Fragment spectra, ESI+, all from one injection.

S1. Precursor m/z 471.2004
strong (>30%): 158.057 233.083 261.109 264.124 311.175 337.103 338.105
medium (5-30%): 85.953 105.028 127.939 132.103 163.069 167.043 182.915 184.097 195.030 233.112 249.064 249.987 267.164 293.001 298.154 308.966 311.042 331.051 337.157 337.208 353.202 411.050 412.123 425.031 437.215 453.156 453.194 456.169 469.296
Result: Best ion formula, uncertain: C24H32NaO8+. This scan alone may not settle the call. Some main peaks are unassigned, so the spectrum may be mixed. Eluted at 1.2 min.

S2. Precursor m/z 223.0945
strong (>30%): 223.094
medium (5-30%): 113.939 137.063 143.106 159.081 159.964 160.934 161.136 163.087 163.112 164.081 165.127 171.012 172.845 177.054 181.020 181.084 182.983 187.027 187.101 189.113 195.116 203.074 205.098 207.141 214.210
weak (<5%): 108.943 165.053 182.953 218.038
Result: Best ion formula, uncertain: C10H16NaO4+. This ion alone may not settle the call. Eluted at 1.3 min.

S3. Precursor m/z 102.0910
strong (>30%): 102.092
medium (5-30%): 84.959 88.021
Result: Best ion formula, uncertain: C5H12NO+. This scan alone may not settle the call. Eluted at 1.3 min.

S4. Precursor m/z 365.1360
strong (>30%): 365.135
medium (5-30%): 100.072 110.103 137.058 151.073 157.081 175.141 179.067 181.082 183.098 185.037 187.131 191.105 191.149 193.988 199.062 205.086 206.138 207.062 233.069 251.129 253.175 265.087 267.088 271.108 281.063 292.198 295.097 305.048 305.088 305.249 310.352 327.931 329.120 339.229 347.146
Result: Composition C20H22NaO5+; not identified further. This ion alone may not settle the call. Eluted at 1.3 min.

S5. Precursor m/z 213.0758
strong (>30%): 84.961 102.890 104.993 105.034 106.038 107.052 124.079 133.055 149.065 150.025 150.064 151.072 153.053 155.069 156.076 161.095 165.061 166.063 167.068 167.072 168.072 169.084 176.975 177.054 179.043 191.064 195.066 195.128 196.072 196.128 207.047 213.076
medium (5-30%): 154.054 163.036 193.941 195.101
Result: Best ion formula, uncertain: C10H13O5+. Some main peaks are unassigned, so the spectrum may be mixed. Eluted at 1.3 min.

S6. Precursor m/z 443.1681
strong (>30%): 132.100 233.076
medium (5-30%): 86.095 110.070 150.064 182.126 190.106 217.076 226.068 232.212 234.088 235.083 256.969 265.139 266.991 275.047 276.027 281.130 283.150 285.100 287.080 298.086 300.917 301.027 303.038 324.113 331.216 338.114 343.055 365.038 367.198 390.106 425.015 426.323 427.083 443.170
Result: No confident formula. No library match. Eluted at 1.4 min.

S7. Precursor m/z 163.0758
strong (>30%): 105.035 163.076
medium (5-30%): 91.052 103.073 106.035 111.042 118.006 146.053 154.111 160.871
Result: Composition C10H11O2+; not identified further. This scan alone may not settle the call. Eluted at 1.5 min.

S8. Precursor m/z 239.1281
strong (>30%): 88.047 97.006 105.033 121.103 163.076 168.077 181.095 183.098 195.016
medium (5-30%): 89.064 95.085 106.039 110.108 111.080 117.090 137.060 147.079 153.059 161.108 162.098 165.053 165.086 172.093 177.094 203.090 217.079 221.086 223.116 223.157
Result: Best ion formula, uncertain: C13H19O4+. Some main peaks are unassigned, so the spectrum may be mixed. Eluted at 1.5 min.

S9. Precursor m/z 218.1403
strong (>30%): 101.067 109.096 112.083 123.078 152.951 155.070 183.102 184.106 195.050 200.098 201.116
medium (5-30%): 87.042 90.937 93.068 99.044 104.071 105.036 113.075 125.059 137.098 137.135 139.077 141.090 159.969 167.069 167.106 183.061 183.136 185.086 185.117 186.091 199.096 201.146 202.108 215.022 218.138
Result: Composition C10H20NO4+; not identified further. This scan alone may not settle the call. Some main peaks are unassigned, so the spectrum may be mixed. Eluted at 1.5 min.

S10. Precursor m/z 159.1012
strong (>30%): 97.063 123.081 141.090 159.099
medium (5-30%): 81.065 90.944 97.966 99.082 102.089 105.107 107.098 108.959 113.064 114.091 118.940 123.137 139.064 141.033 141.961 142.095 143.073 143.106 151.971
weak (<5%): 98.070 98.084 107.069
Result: Neutral losses: H2O to 141.090. No confident formula. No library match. Eluted at 1.5 min.

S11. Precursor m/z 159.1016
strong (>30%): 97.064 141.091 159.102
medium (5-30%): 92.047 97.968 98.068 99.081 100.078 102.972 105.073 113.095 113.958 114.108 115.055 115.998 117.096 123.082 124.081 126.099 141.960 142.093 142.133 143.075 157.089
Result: Composition C8H15O3+; not identified further. Eluted at 1.6 min.

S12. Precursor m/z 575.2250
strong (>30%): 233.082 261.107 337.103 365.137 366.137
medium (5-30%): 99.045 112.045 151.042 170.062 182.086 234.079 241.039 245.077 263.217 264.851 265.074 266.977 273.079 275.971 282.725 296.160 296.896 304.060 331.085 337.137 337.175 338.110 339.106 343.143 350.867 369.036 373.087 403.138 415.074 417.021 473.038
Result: Best ion formula, uncertain: C31H36NaO9+. This scan alone may not settle the call. Some main peaks are unassigned, so the spectrum may be mixed. Eluted at 1.6 min.

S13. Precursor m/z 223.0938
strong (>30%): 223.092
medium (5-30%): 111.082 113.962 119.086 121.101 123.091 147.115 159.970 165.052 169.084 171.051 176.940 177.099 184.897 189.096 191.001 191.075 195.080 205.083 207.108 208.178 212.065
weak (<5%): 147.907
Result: Neutral losses: H2O to 205.083. By mass alone: 121.101 C9H13+. No confident formula. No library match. Eluted at 1.6 min.

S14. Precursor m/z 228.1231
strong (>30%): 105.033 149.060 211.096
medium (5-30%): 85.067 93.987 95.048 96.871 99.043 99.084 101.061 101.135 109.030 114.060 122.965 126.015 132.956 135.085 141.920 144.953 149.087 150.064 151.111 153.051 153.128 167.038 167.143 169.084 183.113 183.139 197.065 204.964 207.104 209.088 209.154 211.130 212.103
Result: Composition C11H18NO4+; not identified further. Eluted at 1.6 min.

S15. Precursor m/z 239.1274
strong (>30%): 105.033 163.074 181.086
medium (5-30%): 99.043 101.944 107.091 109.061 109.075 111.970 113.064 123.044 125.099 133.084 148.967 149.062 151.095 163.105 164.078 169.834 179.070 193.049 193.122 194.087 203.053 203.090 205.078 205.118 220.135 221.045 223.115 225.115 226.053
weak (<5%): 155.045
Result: Best ion formula, uncertain: C13H19O4+. Some main peaks are unassigned, so the spectrum may be mixed. Eluted at 1.6 min.

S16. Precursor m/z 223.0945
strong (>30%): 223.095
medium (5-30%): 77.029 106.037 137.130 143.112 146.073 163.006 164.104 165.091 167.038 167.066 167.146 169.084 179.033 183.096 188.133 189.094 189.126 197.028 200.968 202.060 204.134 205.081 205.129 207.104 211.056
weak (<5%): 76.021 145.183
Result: Best ion formula, uncertain: C10H16NaO4+. This scan alone may not settle the call. Eluted at 1.6 min.

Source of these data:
Source: Homo sapiens
Mass spectrometer: maXis
Preparation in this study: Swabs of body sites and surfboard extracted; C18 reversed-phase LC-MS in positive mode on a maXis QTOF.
Sample: method: C18 reversed phase, positive mode, maXis
Study: Surferbiome Ireland
Tags: surfer, american gut
